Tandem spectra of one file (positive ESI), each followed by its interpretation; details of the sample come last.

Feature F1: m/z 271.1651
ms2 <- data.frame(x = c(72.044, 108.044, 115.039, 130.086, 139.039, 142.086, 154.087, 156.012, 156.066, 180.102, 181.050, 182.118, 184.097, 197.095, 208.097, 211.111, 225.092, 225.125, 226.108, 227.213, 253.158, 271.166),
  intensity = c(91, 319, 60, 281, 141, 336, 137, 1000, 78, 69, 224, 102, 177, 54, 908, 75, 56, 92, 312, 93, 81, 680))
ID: Best ion formula, uncertain: C13H23N2O4+. This scan alone may not settle the call. (p = 0.89). It comes off at 3.1 min.
Structure candidates for C13H22N2O4 [M+H]+, most likely first: 5% 2,4-diacetyl-N,N'-diethylpentanediamide, CCNC(=O)C(CC(C(C)=O)C(=O)NCC)C(C)=O | 5% CN(C)C(=O)CC(=O)CCCC(=O)CC(=O)N(C)C (in silico) | 90% something else
Peaks: m/z 271.166 C13H23N2O4+ (precursor) | m/z 226.108 C11H16NO4+ loss of C2H7N | m/z 208.097 C11H14NO3+ loss of C2H9NO | m/z 184.097 C9H14NO3+ loss of C4H9NO | m/z 182.118 C10H16NO2+ loss of C3H7NO2 | m/z 180.102 C10H14NO2+ loss of C3H9NO2 | m/z 156.066 C7H10NO3+ loss of C6H13NO | m/z 154.087 C8H12NO2+ loss of C5H11NO2 | m/z 142.086 C7H12NO2+ loss of C6H11NO2 | m/z 139.039 C7H7O3+ loss of C6H16N2O | m/z 130.086 C6H12NO2+ loss of C7H11NO2 | m/z 115.039 C5H7O3+ loss of C8H16N2O | m/z 108.044 C6H6NO+ loss of C7H17NO3 | m/z 72.044 C3H6NO+ loss of C10H17NO3

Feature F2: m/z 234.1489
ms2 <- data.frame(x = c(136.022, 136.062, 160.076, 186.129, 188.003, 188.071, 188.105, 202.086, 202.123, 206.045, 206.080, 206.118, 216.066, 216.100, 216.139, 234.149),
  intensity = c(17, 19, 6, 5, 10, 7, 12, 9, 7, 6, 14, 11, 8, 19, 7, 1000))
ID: Ion formula C14H20NO2+; adduct and structure open. This scan alone may not settle the call. It comes off at 3.0 min.

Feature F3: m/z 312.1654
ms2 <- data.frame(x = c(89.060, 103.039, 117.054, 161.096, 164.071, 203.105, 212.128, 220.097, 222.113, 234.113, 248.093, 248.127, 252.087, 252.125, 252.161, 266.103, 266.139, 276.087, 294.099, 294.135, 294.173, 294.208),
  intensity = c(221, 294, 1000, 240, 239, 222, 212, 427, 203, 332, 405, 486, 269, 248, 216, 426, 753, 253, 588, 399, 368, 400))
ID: Best ion formula, uncertain: C12H26NO8+. The call may need more than this one scan. It comes off at 3.1 min.

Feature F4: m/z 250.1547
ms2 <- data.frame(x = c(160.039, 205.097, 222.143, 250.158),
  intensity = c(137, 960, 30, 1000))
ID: Losses from the precursor: C2H7N to 205.097. Candidate ion formulas, none certain: C13H20N3O2+ (66% of fragment height). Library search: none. It comes off at 1.1 min.

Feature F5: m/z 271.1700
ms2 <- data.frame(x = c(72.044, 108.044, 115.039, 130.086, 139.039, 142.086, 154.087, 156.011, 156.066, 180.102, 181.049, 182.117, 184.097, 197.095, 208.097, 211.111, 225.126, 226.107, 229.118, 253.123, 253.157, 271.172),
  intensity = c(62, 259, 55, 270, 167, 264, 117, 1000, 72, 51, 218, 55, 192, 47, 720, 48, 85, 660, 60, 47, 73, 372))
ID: Formula: undetermined. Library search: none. It comes off at 2.1 min.

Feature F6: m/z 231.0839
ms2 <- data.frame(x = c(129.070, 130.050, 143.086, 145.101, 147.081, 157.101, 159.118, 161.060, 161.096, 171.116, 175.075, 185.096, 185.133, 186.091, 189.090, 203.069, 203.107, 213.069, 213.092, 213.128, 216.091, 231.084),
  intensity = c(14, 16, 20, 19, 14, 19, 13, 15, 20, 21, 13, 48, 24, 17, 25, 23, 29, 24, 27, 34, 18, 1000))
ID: Small ions: 171.116 C13H15+, 157.101 C12H13+, 145.101 C11H13+, 143.086 C11H11+, 129.070 C10H9+. Formula: undetermined. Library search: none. It comes off at 1.2 min.

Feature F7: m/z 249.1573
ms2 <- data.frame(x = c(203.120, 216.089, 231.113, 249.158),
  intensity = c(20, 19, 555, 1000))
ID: Ion formula C12H22N2NaO2+; adduct and structure open. This ion alone may not settle the call. It comes off at 2.9 min.

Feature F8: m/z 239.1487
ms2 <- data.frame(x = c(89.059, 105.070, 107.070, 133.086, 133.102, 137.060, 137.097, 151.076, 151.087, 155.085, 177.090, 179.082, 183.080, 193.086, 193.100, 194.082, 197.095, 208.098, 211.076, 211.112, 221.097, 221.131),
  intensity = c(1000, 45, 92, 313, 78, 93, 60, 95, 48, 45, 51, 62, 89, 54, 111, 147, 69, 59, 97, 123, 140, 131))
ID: Small ions: 133.086 C6H13O3+, 107.070 C4H11O3+, 89.059 C4H9O2+. Possible markers: 133.086 (polyethylene glycol unit), 89.059 (polyethylene glycol unit). Candidate ion formulas, none certain: C10H23O6+ (36% of fragment height). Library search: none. It comes off at 2.1 min.

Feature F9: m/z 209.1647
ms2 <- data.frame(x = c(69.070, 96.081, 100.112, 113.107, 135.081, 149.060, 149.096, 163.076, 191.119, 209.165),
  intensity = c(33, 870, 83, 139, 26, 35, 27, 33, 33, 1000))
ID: Ion formula C12H21N2O+; adduct and structure open. This scan alone may not settle the call. (p = 0.97). It comes off at 1.9 min.
Structure candidates for C12H20N2O [M+H]+, most likely first: 11% 1-(3,4,5,6-tetrahydro-2H-azepin-7-yl)azepan-2-one, O=C1CCCCCN1C1=NCCCCC1 | 89% something else
Peaks: m/z 209.165 C12H21N2O+ (precursor) | m/z 113.107 C6H13N2+ loss of C6H8O | m/z 100.112 C6H14N+ loss of C6H7NO | m/z 96.081 C6H10N+ loss of C6H11NO

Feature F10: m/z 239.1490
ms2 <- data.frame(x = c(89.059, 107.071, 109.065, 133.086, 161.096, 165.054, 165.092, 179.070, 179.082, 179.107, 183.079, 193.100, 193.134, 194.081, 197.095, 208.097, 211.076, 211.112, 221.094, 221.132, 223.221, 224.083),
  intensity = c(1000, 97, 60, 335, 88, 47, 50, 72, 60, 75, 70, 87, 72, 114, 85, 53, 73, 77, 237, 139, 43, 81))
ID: Small ions: 133.086 C6H13O3+, 107.071 C4H11O3+, 89.059 C4H9O2+. Possible markers: 133.086 (polyethylene glycol unit), 89.059 (polyethylene glycol unit). Candidate ion formulas, none certain: C10H23O6+ (35% of fragment height). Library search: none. It comes off at 1.4 min.

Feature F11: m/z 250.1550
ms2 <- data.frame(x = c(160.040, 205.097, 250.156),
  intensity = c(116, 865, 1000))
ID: Best ion formula, uncertain: C13H20N3O2+. (p = 0.64). It comes off at 2.7 min.
Peaks: m/z 250.156 C13H20N3O2+ (precursor) | m/z 205.097 C11H13N2O2+ loss of C2H7N

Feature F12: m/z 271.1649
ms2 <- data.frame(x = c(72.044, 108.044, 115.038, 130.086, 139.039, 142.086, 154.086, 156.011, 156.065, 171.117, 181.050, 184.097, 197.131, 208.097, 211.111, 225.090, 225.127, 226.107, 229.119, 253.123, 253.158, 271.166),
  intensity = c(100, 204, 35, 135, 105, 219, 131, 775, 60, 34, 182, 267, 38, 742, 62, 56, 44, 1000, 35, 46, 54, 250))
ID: Ion formula C13H23N2O4+; adduct and structure open. This scan alone may not settle the call. (p = 0.91). It comes off at 2.3 min.
Peaks: m/z 271.166 C13H23N2O4+ (precursor) | m/z 226.107 C11H16NO4+ loss of C2H7N | m/z 208.097 C11H14NO3+ loss of C2H9NO | m/z 184.097 C9H14NO3+ loss of C4H9NO | m/z 156.065 C7H10NO3+ loss of C6H13NO | m/z 154.086 C8H12NO2+ loss of C5H11NO2 | m/z 142.086 C7H12NO2+ loss of C6H11NO2 | m/z 139.039 C7H7O3+ loss of C6H16N2O | m/z 130.086 C6H12NO2+ loss of C7H11NO2 | m/z 108.044 C6H6NO+ loss of C7H17NO3 | m/z 72.044 C3H6NO+ loss of C10H17NO3

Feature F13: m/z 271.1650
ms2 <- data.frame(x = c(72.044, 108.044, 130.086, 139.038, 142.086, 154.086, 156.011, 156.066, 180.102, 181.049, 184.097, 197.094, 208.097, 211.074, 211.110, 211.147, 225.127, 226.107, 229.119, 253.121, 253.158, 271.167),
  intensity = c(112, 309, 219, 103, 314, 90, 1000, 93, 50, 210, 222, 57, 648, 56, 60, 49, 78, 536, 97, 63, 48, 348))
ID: Best ion formula, uncertain: C13H23N2O4+. This scan alone may not settle the call. (p = 0.82). It comes off at 1.9 min.
Peaks: m/z 271.167 C13H23N2O4+ (precursor) | m/z 229.119 C10H17N2O4+ loss of C3H6 | m/z 226.107 C11H16NO4+ loss of C2H7N | m/z 208.097 C11H14NO3+ loss of C2H9NO | m/z 184.097 C9H14NO3+ loss of C4H9NO | m/z 180.102 C10H14NO2+ loss of C3H9NO2 | m/z 156.066 C7H10NO3+ loss of C6H13NO | m/z 154.086 C8H12NO2+ loss of C5H11NO2 | m/z 142.086 C7H12NO2+ loss of C6H11NO2 | m/z 139.038 C7H7O3+ loss of C6H16N2O | m/z 130.086 C6H12NO2+ loss of C7H11NO2 | m/z 108.044 C6H6NO+ loss of C7H17NO3 | m/z 72.044 C3H6NO+ loss of C10H17NO3

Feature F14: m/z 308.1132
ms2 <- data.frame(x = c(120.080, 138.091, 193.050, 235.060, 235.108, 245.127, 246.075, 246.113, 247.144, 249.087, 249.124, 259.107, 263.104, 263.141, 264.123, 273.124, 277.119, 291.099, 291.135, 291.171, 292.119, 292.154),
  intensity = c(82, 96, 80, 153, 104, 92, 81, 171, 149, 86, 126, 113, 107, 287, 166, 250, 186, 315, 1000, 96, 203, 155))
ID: Likely metal adduct ion. (p = 0.61). It comes off at 3.1 min.

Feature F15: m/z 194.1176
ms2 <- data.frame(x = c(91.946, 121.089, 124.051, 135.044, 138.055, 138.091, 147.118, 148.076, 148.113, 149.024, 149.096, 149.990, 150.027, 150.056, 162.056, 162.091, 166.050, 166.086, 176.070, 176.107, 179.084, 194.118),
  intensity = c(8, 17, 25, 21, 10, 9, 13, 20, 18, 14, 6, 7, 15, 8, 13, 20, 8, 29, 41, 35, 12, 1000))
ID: Ion C11H16NO2+, likely [M+H]+ of C11H15NO2; structure open. (p = 0.78). It comes off at 1.4 min.
Peaks: m/z 194.118 C11H16NO2+ (precursor) | m/z 176.107 C11H14NO+ loss of H2O | m/z 166.086 C9H12NO2+ loss of C2H4 | m/z 162.091 C10H12NO+ loss of CH4O | m/z 150.056 C8H8NO2+ loss of C3H8 | m/z 149.096 C10H13O+ loss of CH3NO | m/z 148.113 C10H14N+ loss of CH2O2 | m/z 148.076 C9H10NO+ loss of C2H6O | m/z 138.091 C8H12NO+ loss of C3H4O | m/z 138.055 C7H8NO2+ loss of C4H8 | m/z 135.044 C8H7O2+ loss of C3H9N | m/z 121.089 C8H11N+•

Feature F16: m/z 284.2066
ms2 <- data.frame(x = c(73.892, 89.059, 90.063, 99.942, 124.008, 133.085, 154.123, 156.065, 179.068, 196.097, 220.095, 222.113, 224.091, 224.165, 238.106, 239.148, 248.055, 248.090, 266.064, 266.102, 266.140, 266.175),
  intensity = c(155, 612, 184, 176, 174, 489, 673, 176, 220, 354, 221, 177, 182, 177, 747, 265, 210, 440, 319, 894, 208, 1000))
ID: Ion formula C12H30NO6+; adduct and structure open. This scan alone may not settle the call. It comes off at 2.0 min.

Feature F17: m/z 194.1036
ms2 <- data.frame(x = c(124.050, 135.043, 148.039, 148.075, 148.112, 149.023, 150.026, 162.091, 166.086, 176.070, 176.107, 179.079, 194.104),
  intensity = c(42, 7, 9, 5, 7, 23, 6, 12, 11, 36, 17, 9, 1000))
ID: Best ion formula, uncertain: C8H12N5O+. It comes off at 1.8 min.

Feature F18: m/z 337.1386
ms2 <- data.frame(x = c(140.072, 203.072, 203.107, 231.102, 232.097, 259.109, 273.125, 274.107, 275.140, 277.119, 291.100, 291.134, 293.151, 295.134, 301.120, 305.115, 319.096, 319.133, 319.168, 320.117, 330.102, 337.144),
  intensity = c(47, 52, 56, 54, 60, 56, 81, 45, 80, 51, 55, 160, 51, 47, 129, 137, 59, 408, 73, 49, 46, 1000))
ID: Losses from the precursor: CH2O2 to 291.134. Formula: undetermined. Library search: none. It comes off at 2.0 min.

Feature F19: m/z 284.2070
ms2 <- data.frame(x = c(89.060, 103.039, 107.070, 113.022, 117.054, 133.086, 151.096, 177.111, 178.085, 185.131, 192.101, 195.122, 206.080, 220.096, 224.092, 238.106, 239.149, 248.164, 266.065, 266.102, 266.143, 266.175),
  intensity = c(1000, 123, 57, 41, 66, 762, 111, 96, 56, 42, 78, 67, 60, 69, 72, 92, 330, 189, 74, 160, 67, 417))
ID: Ion C12H30NO6+, likely [M+NH4]+ of C12H26O6; structure open. (p = 0.88). It comes off at 2.9 min.
Structure candidates for C12H26O6 [M+NH4]+, most likely first: 41% 3,6,9,12,15-Pentaoxaheptadecan-1-ol, CCOCCOCCOCCOCCOCCO | 59% something else
Peaks: m/z 239.149 C10H23O6+ loss of C2H7N | m/z 195.122 C8H19O5+ loss of C4H11NO | m/z 151.096 C6H15O4+ loss of C6H15NO2 | m/z 133.086 C6H13O3+ loss of C6H17NO3 | m/z 117.054 C5H9O3+ loss of C7H21NO3 | m/z 107.070 C4H11O3+ loss of C8H19NO3 | m/z 103.039 C4H7O3+ loss of C8H23NO3 | m/z 89.060 C4H9O2+ loss of C8H21NO4

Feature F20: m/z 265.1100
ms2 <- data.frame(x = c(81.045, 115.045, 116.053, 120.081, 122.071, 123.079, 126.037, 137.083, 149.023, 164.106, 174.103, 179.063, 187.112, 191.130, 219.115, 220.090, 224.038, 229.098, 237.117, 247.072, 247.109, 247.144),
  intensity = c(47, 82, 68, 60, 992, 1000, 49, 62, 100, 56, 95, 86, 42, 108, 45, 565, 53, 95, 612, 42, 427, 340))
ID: Small ions: 174.103 C10H12N3+, 122.071 C6H8N3+, 120.081 C8H10N+. Formula: undetermined. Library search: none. It comes off at 2.6 min.

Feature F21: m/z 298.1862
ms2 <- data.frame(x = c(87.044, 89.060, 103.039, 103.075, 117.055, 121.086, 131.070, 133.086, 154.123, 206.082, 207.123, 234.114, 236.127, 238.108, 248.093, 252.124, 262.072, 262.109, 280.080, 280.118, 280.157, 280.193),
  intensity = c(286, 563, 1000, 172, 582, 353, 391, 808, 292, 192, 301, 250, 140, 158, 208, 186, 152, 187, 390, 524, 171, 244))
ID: Ion formula C12H28NO7+; adduct and structure open. This scan alone may not settle the call. (p = 0.94). It comes off at 2.9 min.
Peaks: m/z 207.123 C9H19O5+ loss of C3H9NO2 | m/z 154.123 C9H16NO+ loss of C3H12O6 | m/z 133.086 C6H13O3+ loss of C6H15NO4 | m/z 131.070 C6H11O3+ loss of C6H17NO4 | m/z 121.086 C5H13O3+ loss of C7H15NO4 | m/z 117.055 C5H9O3+ loss of C7H19NO4 | m/z 103.075 C5H11O2+ loss of C7H17NO5 | m/z 103.039 C4H7O3+ loss of C8H21NO4 | m/z 89.060 C4H9O2+ | m/z 87.044 C4H7O2+

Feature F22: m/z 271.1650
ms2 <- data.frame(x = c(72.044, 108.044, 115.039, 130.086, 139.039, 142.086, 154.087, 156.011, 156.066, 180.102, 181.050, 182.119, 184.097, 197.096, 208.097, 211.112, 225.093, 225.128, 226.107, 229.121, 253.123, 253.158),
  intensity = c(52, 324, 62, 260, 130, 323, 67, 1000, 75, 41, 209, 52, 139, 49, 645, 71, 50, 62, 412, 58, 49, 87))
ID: Ion C13H23N2O4+, likely [M+H]+ of C13H22N2O4; structure open. This scan alone may not settle the call. (p = 0.71). It comes off at 1.6 min.
Peaks: m/z 226.107 C11H16NO4+ loss of C2H7N | m/z 208.097 C11H14NO3+ loss of C2H9NO | m/z 184.097 C9H14NO3+ loss of C4H9NO | m/z 180.102 C10H14NO2+ loss of C3H9NO2 | m/z 156.066 C7H10NO3+ loss of C6H13NO | m/z 154.087 C8H12NO2+ loss of C5H11NO2 | m/z 142.086 C7H12NO2+ loss of C6H11NO2 | m/z 139.039 C7H7O3+ loss of C6H16N2O | m/z 130.086 C6H12NO2+ loss of C7H11NO2 | m/z 115.039 C5H7O3+ loss of C8H16N2O | m/z 108.044 C6H6NO+ loss of C7H17NO3 | m/z 72.044 C3H6NO+ loss of C10H17NO3

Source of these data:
Source given for the study: environmental samples
Instrument: Q Exactive
Preparation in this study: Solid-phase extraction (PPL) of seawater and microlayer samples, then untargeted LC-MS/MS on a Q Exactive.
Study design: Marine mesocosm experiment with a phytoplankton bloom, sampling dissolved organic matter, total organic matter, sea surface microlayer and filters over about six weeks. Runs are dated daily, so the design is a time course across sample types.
Extract: solid-phase extraction (PPL)
Material: total organic matter
Setting: seaspray mesocosm
Dataset: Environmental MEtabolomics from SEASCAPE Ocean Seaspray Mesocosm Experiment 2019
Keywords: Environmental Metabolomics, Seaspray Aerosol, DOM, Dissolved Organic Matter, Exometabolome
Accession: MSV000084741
